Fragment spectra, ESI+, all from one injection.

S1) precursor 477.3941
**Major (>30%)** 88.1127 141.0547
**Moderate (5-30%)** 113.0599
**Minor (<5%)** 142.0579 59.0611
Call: Tentative composition C30H53O4+. Another ion of the same compound would help confirm this. Some main peaks are unassigned, so the spectrum may be mixed. RT = 4.7 min

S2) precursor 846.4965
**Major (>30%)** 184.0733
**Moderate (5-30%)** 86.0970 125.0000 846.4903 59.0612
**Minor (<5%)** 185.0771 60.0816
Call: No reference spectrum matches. No formula scored well. By mass alone: 86.0970 C5H12N+, 59.0612 C2H7N2+. RT = 4.7 min

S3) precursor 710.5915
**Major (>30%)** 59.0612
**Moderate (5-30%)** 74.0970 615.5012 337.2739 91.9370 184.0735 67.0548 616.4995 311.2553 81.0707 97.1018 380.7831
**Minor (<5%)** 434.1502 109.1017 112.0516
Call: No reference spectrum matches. No formula scored well. By mass alone: 97.1018 C7H13+, 81.0707 C6H9+, 74.0970 C4H12N+, 67.0548 C5H7+, 59.0612 C2H7N2+. RT = 5.2 min

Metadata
Organism: Homo sapiens
Study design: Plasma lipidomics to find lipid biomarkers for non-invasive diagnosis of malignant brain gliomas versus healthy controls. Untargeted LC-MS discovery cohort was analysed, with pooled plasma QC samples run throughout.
Extract: chloroform/methanol (2:1)
Material: plasma
Title: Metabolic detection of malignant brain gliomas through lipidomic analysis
Tags: Malignant brain gliomas, Lipidomics
Accession: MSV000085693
